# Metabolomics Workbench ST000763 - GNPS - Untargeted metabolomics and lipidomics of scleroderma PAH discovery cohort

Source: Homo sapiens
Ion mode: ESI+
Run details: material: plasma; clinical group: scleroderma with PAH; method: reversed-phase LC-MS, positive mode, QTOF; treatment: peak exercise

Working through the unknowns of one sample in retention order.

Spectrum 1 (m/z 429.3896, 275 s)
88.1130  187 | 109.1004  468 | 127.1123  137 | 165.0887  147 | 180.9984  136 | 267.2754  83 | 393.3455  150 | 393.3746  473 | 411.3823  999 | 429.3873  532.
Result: Small ions: 127.1123 C8H15O+, 88.1130 C5H14N+.

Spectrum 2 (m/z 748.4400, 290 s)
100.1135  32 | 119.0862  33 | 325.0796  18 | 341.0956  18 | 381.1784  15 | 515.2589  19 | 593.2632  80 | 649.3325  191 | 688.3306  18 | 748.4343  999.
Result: Small ions: 119.0862 C9H11+.

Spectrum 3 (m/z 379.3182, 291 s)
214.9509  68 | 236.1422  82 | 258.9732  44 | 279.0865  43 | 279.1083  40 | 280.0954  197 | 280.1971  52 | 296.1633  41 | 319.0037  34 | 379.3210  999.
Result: No confident match or formula.

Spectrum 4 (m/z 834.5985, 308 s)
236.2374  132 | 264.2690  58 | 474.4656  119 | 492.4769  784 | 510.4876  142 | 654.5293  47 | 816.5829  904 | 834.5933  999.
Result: A weak lead: Hex2Cer 32:1;O2, C44H83NO13, [M+H]+.
Annotated peaks: 834.5933 = C44H84NO13+ (precursor); 816.5829 = C44H82NO12+ loss of H2O; 654.5293 = C38H72NO7+; 510.4876 = C32H64NO3+; 492.4769 = C32H62NO2+; 474.4656 = C32H60NO+; 264.2690 = C18H34N+; 236.2374 = C16H30N+

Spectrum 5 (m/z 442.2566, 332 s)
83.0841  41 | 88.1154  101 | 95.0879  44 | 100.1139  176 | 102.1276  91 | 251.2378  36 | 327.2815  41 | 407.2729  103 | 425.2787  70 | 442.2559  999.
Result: Small ions: 102.1276 C6H16N+.

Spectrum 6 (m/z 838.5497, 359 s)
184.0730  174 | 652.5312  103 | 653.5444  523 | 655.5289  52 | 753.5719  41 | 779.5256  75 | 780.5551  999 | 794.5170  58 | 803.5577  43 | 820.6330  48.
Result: A weak lead: PS 40:6, C46H78NO10P, [M+H]+. The selected precursor is its M+2 isotope peak.

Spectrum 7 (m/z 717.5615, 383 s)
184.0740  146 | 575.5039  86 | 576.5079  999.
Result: Tentative composition C40H79NO7P+. The selected precursor is its M+1 isotope peak.

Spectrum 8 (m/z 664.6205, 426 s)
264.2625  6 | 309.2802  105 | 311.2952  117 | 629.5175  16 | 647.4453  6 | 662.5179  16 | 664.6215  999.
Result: Tentative formulas, best first: C42H82NO4+, score 0.19.

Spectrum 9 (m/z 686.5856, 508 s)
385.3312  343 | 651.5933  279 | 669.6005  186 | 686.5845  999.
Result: Tentative composition C42H81KNO3+. Another ion of the same compound would help confirm this.

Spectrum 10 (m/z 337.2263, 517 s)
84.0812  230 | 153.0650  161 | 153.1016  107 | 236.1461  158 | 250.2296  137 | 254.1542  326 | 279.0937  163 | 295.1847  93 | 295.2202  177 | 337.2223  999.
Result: Small ions: 84.0812 C5H10N+.

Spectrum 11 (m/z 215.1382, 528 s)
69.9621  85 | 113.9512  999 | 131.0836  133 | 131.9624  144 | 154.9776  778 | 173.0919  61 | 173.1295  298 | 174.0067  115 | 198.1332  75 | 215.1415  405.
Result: Tentative composition C10H19N2O3+. Another ion of the same compound would help confirm this. Much of the strong signal is not assigned to this ion.

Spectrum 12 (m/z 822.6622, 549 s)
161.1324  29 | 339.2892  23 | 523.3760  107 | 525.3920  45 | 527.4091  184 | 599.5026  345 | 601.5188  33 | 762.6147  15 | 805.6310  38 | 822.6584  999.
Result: C52H88NO6+; most likely C52H84O6 as [M+NH4]+. No structure assigned. Class: Glycerolipids.
Annotated peaks: 822.6584 = C52H88NO6+ (precursor); 601.5188 = C39H69O4+; 599.5026 = C39H67O4+; 527.4091 = C34H55O4+; 525.3920 = C34H53O4+; 339.2892 = C21H39O3+; 161.1324 = C12H17+

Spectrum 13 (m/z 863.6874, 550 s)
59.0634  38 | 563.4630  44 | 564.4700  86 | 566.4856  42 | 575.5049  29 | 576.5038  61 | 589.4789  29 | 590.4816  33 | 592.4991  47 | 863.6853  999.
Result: Tentative composition C54H91N2O6+. Another ion of the same compound would help confirm this.
Annotated peaks: 863.6853 = C54H91N2O6+ (precursor); 592.4991 = C39H64N2O2+•; 576.5038 = C39H64N2O+•; 575.5049 = C37H67O4+; 566.4856 = C42H62+•

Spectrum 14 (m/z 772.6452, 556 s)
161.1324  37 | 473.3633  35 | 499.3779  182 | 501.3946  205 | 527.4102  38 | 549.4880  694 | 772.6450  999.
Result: Tentative composition C48H86NO6+.
Annotated peaks: 772.6450 = C48H86NO6+ (precursor); 549.4880 = C35H65O4+; 527.4102 = C34H55O4+; 501.3946 = C32H53O4+; 499.3779 = C32H51O4+; 473.3633 = C30H49O4+; 161.1324 = C12H17+

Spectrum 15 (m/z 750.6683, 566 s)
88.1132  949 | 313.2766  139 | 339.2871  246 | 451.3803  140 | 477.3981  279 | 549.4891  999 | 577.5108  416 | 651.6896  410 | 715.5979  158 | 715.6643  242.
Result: Not annotated.

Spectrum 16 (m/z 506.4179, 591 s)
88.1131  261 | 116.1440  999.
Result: Tentative formulas, best first: C31H56NO4+, score 0.40. Small ions: 116.1440 C7H18N+, 88.1131 C5H14N+.

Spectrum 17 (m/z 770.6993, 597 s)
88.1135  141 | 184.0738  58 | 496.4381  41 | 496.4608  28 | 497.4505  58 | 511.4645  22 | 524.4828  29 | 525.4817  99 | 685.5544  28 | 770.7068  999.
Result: No confident match or formula.

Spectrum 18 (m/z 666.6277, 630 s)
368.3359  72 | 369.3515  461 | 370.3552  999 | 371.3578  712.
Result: Tentative composition C46H81O2+. The selected precursor is its M+1 isotope peak.

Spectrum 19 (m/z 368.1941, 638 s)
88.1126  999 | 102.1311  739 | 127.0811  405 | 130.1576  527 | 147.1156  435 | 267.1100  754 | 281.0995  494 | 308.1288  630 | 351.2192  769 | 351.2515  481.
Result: Small ions: 88.1126 C5H14N+.

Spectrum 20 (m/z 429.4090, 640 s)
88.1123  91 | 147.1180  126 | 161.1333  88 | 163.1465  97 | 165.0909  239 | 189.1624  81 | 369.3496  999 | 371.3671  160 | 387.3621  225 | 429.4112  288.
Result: Tentative composition C30H53O+.

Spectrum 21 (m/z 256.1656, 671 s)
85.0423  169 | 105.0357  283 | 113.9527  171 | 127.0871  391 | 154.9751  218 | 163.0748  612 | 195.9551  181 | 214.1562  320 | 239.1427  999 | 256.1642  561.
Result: Mass differences fit C2H2O to 214.1562. Small ions: 127.0871 C6H11N2O+.

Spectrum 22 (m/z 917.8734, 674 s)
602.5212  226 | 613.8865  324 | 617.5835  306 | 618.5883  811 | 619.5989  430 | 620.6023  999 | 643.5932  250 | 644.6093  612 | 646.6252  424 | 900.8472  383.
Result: Tentative composition C59H114NO5+. Class: Glycerolipids. The selected precursor is its M+1 isotope peak.

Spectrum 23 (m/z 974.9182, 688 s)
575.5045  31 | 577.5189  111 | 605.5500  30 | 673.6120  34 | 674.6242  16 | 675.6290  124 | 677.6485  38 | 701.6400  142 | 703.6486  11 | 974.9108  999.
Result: Composition C62H120NO6+; not identified further. Class: Glycerolipids.
Annotated peaks: 974.9108 = C62H120NO6+ (precursor); 677.6485 = C44H85O4+; 675.6290 = C44H83O4+; 674.6242 = C44H82O4+•; 673.6120 = C44H81O4+; 605.5500 = C39H73O4+; 577.5189 = C37H69O4+; 575.5045 = C37H67O4+

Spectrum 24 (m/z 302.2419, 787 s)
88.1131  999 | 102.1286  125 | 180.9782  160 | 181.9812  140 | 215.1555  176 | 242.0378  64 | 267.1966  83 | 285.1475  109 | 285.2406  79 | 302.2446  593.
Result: Small ions: 102.1286 C6H16N+, 88.1131 C5H14N+.

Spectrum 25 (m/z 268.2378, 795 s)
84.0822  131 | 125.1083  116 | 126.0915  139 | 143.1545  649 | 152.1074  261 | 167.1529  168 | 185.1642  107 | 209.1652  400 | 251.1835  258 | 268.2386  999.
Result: Tentative formulas, best first: C15H30N3O+, score 0.25. Mass differences fit C3H9N to 209.1652. Small ions: 143.1545 C8H19N2+, 125.1083 C7H13N2+.

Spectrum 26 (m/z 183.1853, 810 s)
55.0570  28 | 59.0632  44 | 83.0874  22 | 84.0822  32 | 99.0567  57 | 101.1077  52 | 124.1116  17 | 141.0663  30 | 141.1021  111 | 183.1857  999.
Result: C11H23N2+; most likely C11H22N2 as [M+H]+. No structure assigned.

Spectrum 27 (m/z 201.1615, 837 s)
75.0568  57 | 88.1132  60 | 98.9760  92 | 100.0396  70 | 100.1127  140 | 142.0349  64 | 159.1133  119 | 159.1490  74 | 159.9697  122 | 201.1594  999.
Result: Small ions: 159.1133 C7H15N2O2+, 100.1127 C6H14N+, 100.0396 C4H6NO2+, 88.1132 C5H14N+.

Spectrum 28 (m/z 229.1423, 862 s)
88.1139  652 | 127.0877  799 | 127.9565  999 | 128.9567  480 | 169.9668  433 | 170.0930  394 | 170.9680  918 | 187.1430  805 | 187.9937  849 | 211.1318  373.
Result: Tentative composition C12H21O4+. The call may need more than this one scan.

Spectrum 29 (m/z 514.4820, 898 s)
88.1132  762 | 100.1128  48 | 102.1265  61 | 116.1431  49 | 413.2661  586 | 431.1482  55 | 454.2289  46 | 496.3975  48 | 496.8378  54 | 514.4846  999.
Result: Small ions: 116.1431 C7H18N+, 100.1128 C6H14N+.

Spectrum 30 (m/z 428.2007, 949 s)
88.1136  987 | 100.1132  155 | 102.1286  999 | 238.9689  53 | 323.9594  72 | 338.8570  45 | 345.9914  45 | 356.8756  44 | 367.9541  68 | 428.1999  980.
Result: Small ions: 102.1286 C6H16N+, 100.1132 C6H14N+.

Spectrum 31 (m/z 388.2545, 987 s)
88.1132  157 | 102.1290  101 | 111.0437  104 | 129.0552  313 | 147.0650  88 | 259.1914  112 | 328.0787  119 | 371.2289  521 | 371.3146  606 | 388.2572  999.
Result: Tentative composition C16H38NO9+.
Annotated peaks: 388.2572 = C16H38NO9+ (precursor); 371.2289 = C16H35O9+ loss of NH3; 259.1914 = C14H27O4+; 147.0650 = C6H11O4+; 129.0552 = C6H9O3+; 111.0437 = C6H7O2+

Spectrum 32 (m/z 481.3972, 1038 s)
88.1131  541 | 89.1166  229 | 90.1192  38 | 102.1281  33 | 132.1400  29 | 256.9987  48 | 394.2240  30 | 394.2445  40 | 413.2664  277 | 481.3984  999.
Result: Small ions: 102.1281 C6H16N+, 88.1131 C5H14N+.

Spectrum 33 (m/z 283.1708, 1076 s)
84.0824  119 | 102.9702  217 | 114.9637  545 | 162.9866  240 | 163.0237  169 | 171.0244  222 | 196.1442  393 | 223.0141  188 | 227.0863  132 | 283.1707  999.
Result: Unknown.

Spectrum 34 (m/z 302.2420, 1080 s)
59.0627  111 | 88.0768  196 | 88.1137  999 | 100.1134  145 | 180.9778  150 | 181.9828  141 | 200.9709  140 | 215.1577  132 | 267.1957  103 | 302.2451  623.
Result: Small ions: 88.0768 C4H10NO+.

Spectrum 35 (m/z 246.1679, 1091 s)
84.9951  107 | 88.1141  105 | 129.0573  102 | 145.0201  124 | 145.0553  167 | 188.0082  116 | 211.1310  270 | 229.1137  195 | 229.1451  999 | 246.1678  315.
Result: Mass differences fit H2O + NH3 to 211.1310.
